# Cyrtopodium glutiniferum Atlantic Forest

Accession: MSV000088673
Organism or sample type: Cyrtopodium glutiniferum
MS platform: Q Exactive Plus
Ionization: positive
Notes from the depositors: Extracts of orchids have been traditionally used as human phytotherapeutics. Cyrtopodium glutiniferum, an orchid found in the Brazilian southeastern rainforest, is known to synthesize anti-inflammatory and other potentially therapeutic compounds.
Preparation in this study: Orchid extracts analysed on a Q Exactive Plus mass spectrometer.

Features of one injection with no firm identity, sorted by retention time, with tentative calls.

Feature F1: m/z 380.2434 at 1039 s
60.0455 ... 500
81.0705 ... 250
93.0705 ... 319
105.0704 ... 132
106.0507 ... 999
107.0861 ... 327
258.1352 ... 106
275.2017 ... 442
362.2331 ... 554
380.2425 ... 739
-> Precursor loses H2O to 362.2331. Small ions: 107.0861 C8H11+, 106.0507 C3H8NO3+, 105.0704 C8H9+, 93.0705 C7H9+, 81.0705 C6H9+. Formula: undetermined. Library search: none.

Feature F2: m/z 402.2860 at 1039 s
60.0453 ... 465 <C2H6NO+>
67.0553 ... 145 <C5H7+>
81.0708 ... 179 <C6H9+>
88.0402 ... 154 <C3H6NO2+>
93.0704 ... 99 <C7H9+>
95.0863 ... 159 <C7H11+>
106.0506 ... 999 <C3H8NO3+>
109.1018 ... 99 <C8H13+>
366.2649 ... 374 <C21H36NO4+ loss of 2 H2O>
384.2749 ... 247
-> Likely formula C21H39NO6 ([M+H]+, ion C21H40NO6+). (p = 0.72)

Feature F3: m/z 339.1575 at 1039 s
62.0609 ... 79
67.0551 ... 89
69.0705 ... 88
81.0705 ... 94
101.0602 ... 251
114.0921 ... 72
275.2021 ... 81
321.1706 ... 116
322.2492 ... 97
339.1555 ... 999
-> Small ions: 114.0921 C6H12NO+, 101.0602 C5H9O2+, 81.0705 C6H9+, 69.0705 C5H9+, 62.0609 C2H8NO+. Formula: undetermined. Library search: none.

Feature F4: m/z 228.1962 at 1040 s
67.0550 ... 215 <C5H7+ loss of C8H19NO2>
69.0707 ... 123 <C5H9+ loss of C8H17NO2>
81.0707 ... 264 <C6H9+ loss of C7H17NO2>
83.0864 ... 197 <C6H11+ loss of C7H15NO2>
95.0863 ... 464 <C7H11+ loss of C6H15NO2>
105.0705 ... 165 <C8H9+ loss of C5H17NO2>
109.1019 ... 292 <C8H13+ loss of C5H13NO2>
175.1492 ... 222 <C13H19+ loss of 2 H2O + NH3>
197.0421 ... 134
212.0660 ... 999
-> Likely formula C13H22O2 ([M+NH4]+, ion C13H26NO2+). (p = 0.87)

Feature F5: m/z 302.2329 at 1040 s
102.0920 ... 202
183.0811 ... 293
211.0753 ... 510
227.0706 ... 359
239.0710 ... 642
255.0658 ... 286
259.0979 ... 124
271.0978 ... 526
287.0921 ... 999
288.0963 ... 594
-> Small ions: 102.0920 C5H12NO+. Formula: undetermined. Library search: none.

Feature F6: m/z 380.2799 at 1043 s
56.0504 ... 154 <C3H6N+>
74.0608 ... 425 <C3H8NO+>
79.0548 ... 99 <C6H7+>
81.0705 ... 88 <C6H9+>
93.0704 ... 98 <C7H9+>
102.0554 ... 381 <C4H8NO2+>
106.0502 ... 73 <C3H8NO3+>
120.0660 ... 999 <C4H10NO3+>
261.2218 ... 83 <C18H29O+ loss of C4H9NO3>
380.2840 ... 191 <C22H38NO4+ (precursor)>
-> Likely formula C22H37NO4 ([M+H]+, ion C22H38NO4+). (p = 0.97)

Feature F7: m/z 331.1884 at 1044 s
98.9849 ... 201
101.0316 ... 29
105.0355 ... 23
107.0498 ... 49 <C7H7O+>
119.0853 ... 23 <C9H11+>
167.1732 ... 22
203.1068 ... 44 <C13H15O2+ loss of C5H13NaO2>
285.2438 ... 23
313.1411 ... 32
331.1882 ... 999 <C18H28NaO4+ (precursor)>
-> Tentative composition C18H28NaO4+. (p = 0.65)

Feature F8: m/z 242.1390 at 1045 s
67.0553 ... 167 <C5H7+ loss of C7H13NO4>
70.0659 ... 260 <C4H8N+ loss of C8H12O4>
102.0920 ... 209 <C5H12NO+ loss of C7H8O3>
109.1018 ... 205 <C8H13+ loss of C4H7NO4>
116.0711 ... 285 <C5H10NO2+ loss of C7H10O2>
196.1337 ... 741 <C11H18NO2+ loss of CH2O2>
207.1139 ... 168
225.1243 ... 194
226.0864 ... 207
242.1395 ... 999 <C12H20NO4+ (precursor)>
-> Likely formula C12H19NO4 ([M+H]+, ion C12H20NO4+). (p = 0.76)

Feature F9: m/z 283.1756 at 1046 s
79.0551 ... 128 <C6H7+>
81.0704 ... 226 <C6H9+>
89.0604 ... 999 <C4H9O2+ (piece *CCOCCO)>
91.0548 ... 81 <C7H7+ loss of C5H20O7>
95.0862 ... 178 <C7H11+ loss of C5H16O7>
114.9620 ... 713
133.0865 ... 440 <C6H13O3+ (piece *CCOCCOCCO)>
171.0242 ... 162
239.1479 ... 130
283.1775 ... 164 <C12H27O7+ (precursor)>
-> Likely Hexaethylene glycol, OCCOCCOCCOCCOCCOCCO (C12H26O7, [M+H]+). (p = 0.80).
Structure candidates for C12H26O7 [M+H]+, most likely first: Hexaethylene glycol, OCCOCCOCCOCCOCCOCCO, p=0.80 | something else, p=0.20

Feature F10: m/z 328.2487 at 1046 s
60.0454 ... 184
74.0609 ... 177
81.0707 ... 69 <C6H9+>
98.9849 ... 999
102.0556 ... 148
106.0505 ... 532
120.0661 ... 277
174.9926 ... 127
252.9980 ... 75
328.2493 ... 212 <C18H34NO4+ (precursor)>
-> Tentative composition C18H34NO4+. (p = 0.79)

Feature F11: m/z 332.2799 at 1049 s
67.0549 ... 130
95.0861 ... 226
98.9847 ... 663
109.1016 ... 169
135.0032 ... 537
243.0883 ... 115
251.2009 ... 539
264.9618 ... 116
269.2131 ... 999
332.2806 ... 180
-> Tentative composition C18H38NO4+.

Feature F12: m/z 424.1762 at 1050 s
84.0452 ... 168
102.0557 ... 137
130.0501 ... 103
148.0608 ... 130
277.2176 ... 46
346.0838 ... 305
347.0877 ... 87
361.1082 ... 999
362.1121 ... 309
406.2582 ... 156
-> Small ions: 130.0501 C5H8NO3+, 102.0557 C4H8NO2+, 84.0452 C4H6NO+. Often a marker: 84.0452 (glutamate or glutamine fragment); isomers are possible. Formula: undetermined. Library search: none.

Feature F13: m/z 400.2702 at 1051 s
60.0453 ... 588 <C2H6NO+>
73.0292 ... 316 <C3H5O2+>
81.0706 ... 405 <C6H9+>
93.0705 ... 237 <C7H9+>
95.0862 ... 278 <C7H11+>
106.0505 ... 999 <C3H8NO3+>
107.0860 ... 245 <C8H11+>
364.2488 ... 256
382.2601 ... 666 <C21H36NO5+ loss of H2O>
400.2672 ... 288 <C21H38NO6+ (precursor)>
-> Likely formula C21H37NO6 ([M+H]+, ion C21H38NO6+). (p = 0.81)

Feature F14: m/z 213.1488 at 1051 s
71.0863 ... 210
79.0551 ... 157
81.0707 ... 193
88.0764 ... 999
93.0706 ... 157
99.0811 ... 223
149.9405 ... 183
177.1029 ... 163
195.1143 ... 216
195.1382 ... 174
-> Precursor loses H2O to 195.1382. Small ions: 99.0811 C6H11O+, 93.0706 C7H9+, 81.0707 C6H9+, 79.0551 C6H7+, 71.0863 C5H11+. Formula: undetermined. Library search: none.

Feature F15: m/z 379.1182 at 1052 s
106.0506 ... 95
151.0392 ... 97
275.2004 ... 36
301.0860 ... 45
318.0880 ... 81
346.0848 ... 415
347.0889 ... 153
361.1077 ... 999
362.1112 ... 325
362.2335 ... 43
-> Likely formula C22H18O6 ([M+H]+, ion C22H19O6+).

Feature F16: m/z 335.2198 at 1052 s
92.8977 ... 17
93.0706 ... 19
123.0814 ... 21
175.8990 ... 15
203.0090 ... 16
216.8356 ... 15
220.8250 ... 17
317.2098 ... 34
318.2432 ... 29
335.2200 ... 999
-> Tentative composition C18H32NaO4+.

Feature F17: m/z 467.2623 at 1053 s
242.2199 ... 38
245.0638 ... 775 <C8H14NaO7+>
246.0642 ... 37
382.3431 ... 28
467.2644 ... 999 <C23H40NaO8+ (precursor)>
-> Tentative composition C23H40NaO8+. (p = 0.83)

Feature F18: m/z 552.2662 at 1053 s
69.0343 ... 999 <C4H5O+>
87.0448 ... 162 <C4H7O2+>
155.0707 ... 183 <C8H11O3+>
173.0818 ... 48 <C8H13O4+>
191.0917 ... 34
259.1185 ... 86 <C12H19O6+>
345.1553 ... 82 <C16H25O8+>
363.1658 ... 55
431.1938 ... 43 <C20H31O10+ loss of C4H11NO3>
449.2024 ... 52
-> Likely CC(O)CC(=O)OC(C)CC(=O)OC(C)CC(=O)OC(C)CC(=O)OC(C)CC(=O)OC(C)CC(=O)O (C24H38O13, [M+NH4]+). (p = 0.78).
Structure candidates for C24H38O13 [M+NH4]+, most likely first: CC(O)CC(=O)OC(C)CC(=O)OC(C)CC(=O)OC(C)CC(=O)OC(C)CC(=O)OC(C)CC(=O)O, p=0.78 | something else, p=0.22

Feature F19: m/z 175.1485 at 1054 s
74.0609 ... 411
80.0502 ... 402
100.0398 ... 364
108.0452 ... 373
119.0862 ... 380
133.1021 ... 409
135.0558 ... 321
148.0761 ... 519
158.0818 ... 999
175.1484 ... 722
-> Precursor loses C3H6 to 133.1021, C4H8 to 119.0862. Small ions: 133.1021 C10H13+, 119.0862 C9H11+. Formula: undetermined. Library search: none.

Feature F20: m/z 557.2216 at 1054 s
195.0635 ... 184 <C8H12NaO4+>
213.0739 ... 94 <C8H14NaO5+>
281.1007 ... 278 <C12H18NaO6+>
282.1030 ... 45
299.1109 ... 106 <C12H20NaO7+>
367.1373 ... 115 <C16H24NaO8+ loss of C8H14O5>
385.1489 ... 56 <C16H26NaO9+ loss of C8H12O4>
453.1749 ... 31 <C20H30NaO10+ loss of C4H8O3>
471.1877 ... 20
557.2217 ... 999 <C24H38NaO13+ (precursor)>
-> Likely CC(O)CC(=O)OC(C)CC(=O)OC(C)CC(=O)OC(C)CC(=O)OC(C)CC(=O)OC(C)CC(=O)O (C24H38O13, [M+Na]+). (p = 0.79).
Structure candidates for C24H38O13 [M+Na]+, most likely first: CC(O)CC(=O)OC(C)CC(=O)OC(C)CC(=O)OC(C)CC(=O)OC(C)CC(=O)OC(C)CC(=O)O, p=0.79 | something else, p=0.21

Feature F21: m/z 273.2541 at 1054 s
67.0551 ... 342 <C5H7+>
74.0609 ... 373 <C3H8NO+ loss of C12H25NO>
91.0549 ... 244 <C7H7+ loss of C8H26N2O2>
93.0706 ... 163 <C7H9+ loss of C8H24N2O2>
102.0556 ... 449 <C4H8NO2+ loss of C11H25N>
109.1018 ... 393 <C8H13+ loss of C7H20N2O2>
120.0661 ... 999
131.0859 ... 169 <C10H11+ loss of C5H22N2O2>
133.0654 ... 770
228.1967 ... 201 <C13H26NO2+ loss of C2H7N>
-> Tentative composition C15H33N2O2+. The call may need more than this one scan. (p = 0.59)

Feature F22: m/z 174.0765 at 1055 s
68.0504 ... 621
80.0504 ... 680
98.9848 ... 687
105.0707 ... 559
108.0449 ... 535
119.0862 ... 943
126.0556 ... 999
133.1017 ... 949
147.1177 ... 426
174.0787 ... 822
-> Small ions: 126.0556 C6H8NO2+, 108.0449 C6H6NO+, 105.0707 C8H9+, 80.0504 C5H6N+. Formula: undetermined. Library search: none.

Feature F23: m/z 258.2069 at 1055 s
55.0551 ... 467 <C4H7+>
67.0550 ... 223 <C5H7+ loss of C9H21NO3>
69.0343 ... 201 <C4H5O+ loss of C10H23NO2>
69.0708 ... 999 <C5H9+ loss of C9H19NO3>
81.0706 ... 228 <C6H9+ loss of C8H19NO3>
83.0862 ... 652 <C6H11+ loss of C8H17NO3>
95.0860 ... 611 <C7H11+ loss of C7H17NO3>
97.1018 ... 204 <C7H13+ loss of C7H15NO3>
121.1014 ... 234 <C9H13+ loss of C5H15NO3>
241.1202 ... 205
-> Likely formula C14H24O3 ([M+NH4]+, ion C14H28NO3+). (p = 0.85)

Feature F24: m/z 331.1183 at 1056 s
98.9849 ... 220
165.0705 ... 177 <C13H9+ loss of C5H10O6>
183.0812 ... 201 <C13H11O+ loss of C5H8O5>
211.0759 ... 369 <C14H11O2+ loss of C4H8O4>
241.0502 ... 170 <C14H9O4+ loss of C4H10O2>
256.0736 ... 219 <C15H12O4+•>
271.0978 ... 187 <C16H15O4+ loss of C2H4O2>
299.0925 ... 535 <C17H15O5+ loss of CH4O>
300.0978 ... 165
331.1186 ... 999 <C18H19O6+ (precursor)>
-> Likely formula C18H18O6 ([M+H]+, ion C18H19O6+). (p = 0.82)

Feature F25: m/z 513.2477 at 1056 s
59.0500 ... 105 <C3H7O+>
114.0238 ... 14
130.0664 ... 15
131.0708 ... 102 <C6H11O3+>
271.1098 ... 18
365.1660 ... 17
513.2483 ... 999 <C24H42KO9+ (precursor)>
-> Likely formula C24H42O9 ([M+K]+, ion C24H42KO9+). This ion alone may not settle the call. (p = 0.89)

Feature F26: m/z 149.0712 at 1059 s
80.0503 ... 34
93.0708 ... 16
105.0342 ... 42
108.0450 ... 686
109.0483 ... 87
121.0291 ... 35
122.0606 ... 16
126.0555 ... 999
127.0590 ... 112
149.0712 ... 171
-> The ion is C8H9N2O+. Some main peaks are unassigned, so the spectrum may be mixed.

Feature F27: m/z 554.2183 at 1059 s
121.0654 ... 999 <C8H9O+>
137.0601 ... 330 <C8H9O2+>
151.0759 ... 953 <C9H11O2+>
164.0710 ... 388 <C9H10NO2+>
241.0869 ... 655 <C15H13O3+>
265.0866 ... 370 <C17H13O3+>
267.1023 ... 485 <C17H15O3+>
391.1551 ... 721 <C24H23O5+ loss of C9H9NO2>
417.1349 ... 880 <C25H21O6+ loss of C8H11NO>
554.2185 ... 369 <C33H32NO7+ (precursor)>
-> [M+H]+ of C33H31NO7; probably moupilonin, COc1cc(C2Oc3cc(OC)c4c(c3C2C(=O)NCCc2ccc(O)cc2)CCc2cc(O)ccc2-4)ccc1O or a near isomer. (p = 0.88).
Structure candidates for C33H31NO7 [M+H]+, most likely first: moupilonin, COc1cc(C2Oc3cc(OC)c4c(c3C2C(=O)NCCc2ccc(O)cc2)CCc2cc(O)ccc2-4)ccc1O, p=0.42 | something else, p=0.58

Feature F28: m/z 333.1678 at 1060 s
69.0705 ... 21 <C5H9+>
75.9487 ... 16
95.0861 ... 26 <C7H11+>
121.1014 ... 22 <C9H13+>
137.0596 ... 36 <C8H9O2+ loss of C9H17NaO3>
311.0353 ... 23
315.1935 ... 30
316.1950 ... 32
333.1672 ... 999 <C17H26NaO5+ (precursor)>
-> Tentative composition C17H26NaO5+. A better scan would help confirm this. (p = 0.78).
Structure candidates for C17H26O5 [M+Na]+, most likely first: [6-hydroxy-8-(4-hydroxy-3-methoxyphenyl)octan-4-yl] acetate, CCCC(CC(O)CCc1ccc(O)c(OC)c1)OC(C)=O, p=0.11 | 2-[2-[2-(2-ethenoxyethoxy)ethoxy]ethoxy]ethoxymethylbenzene, C=COCCOCCOCCOCCOCc1ccccc1, p=0.04 | something else, p=0.85

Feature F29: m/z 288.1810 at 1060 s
81.0705 ... 115 <C6H9+>
90.9774 ... 999
95.0861 ... 267 <C7H11+ loss of C7H15NO5>
123.0808 ... 243 <C8H11O+ loss of C6H15NO4>
127.0393 ... 122 <C6H7O3+ loss of C8H19NO2>
141.0912 ... 684 <C8H13O2+ loss of C6H13NO3>
169.0862 ... 907 <C9H13O3+ loss of C5H13NO2>
215.0920 ... 421 <C10H15O5+ loss of C4H11N>
220.9354 ... 637
271.1539 ... 303
-> Likely formula C14H22O5 ([M+NH4]+, ion C14H26NO5+). (p = 0.86)

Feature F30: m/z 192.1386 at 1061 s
58.0660 ... 151 <C3H8N+ loss of C9H10O>
79.0550 ... 337 <C6H7+ loss of C6H11NO>
95.0863 ... 139 <C7H11+ loss of C5H7NO>
98.0608 ... 175 <C5H8NO+ loss of C7H10>
105.0706 ... 528 <C8H9+ loss of C4H9NO>
119.0497 ... 517 <C8H7O+ loss of C4H11N>
133.0653 ... 755 <C9H9O+ loss of C3H9N>
133.1014 ... 144 <C10H13+ loss of C2H5NO>
175.1485 ... 220
192.1388 ... 999 <C12H18NO+ (precursor)>
-> Likely formula C12H17NO ([M+H]+, ion C12H18NO+). (p = 0.82)
